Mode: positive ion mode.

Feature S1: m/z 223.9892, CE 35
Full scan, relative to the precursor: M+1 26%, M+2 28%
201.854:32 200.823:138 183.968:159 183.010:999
Likely inorganic or metal-containing ion. A better scan would help confirm this. Retention time: 283 s.

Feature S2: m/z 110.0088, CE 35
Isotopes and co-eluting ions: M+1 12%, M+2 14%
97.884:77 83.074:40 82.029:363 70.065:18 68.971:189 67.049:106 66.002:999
Likely inorganic or metal-containing ion. A better scan would help confirm this. Retention time: 284 s.

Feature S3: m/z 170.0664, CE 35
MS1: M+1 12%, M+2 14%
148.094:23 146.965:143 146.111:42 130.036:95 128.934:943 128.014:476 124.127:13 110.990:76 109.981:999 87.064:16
Likely magnesium adduct ion: MgC7H11N2Na+. A better scan would help confirm this. Retention time: 281 s.

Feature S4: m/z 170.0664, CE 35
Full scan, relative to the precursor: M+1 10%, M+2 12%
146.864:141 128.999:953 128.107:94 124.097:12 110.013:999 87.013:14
Likely magnesium adduct ion: MgC7H11N2Na+. A better scan would help confirm this. Retention time: 280 s.

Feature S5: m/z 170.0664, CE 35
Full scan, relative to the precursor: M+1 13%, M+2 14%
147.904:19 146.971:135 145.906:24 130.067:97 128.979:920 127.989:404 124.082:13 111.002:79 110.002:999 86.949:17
Likely magnesium adduct ion: MgC7H11N2Na+. A better scan would help confirm this. Retention time: 284 s.

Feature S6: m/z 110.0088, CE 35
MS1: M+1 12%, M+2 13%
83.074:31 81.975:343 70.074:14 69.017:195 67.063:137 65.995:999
Likely inorganic or metal-containing ion. A better scan would help confirm this. Retention time: 281 s.

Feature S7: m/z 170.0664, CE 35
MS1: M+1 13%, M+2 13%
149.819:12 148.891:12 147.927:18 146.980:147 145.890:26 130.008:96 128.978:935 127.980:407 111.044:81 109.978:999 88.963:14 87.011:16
Likely magnesium adduct ion: MgC7H11N2Na+. A better scan would help confirm this. Retention time: 283 s.

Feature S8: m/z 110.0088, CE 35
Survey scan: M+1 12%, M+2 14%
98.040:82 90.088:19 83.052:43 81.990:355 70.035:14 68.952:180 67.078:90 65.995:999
Likely inorganic or metal-containing ion. A better scan would help confirm this. Retention time: 282 s.

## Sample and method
Listed for the study as a whole: Jatropha curcas, blank sample
Acquired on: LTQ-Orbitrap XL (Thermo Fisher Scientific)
This injection: dev stage: stage 3; tissue: fruit; isolate: KDRI2022_SE15_JC0003
Study: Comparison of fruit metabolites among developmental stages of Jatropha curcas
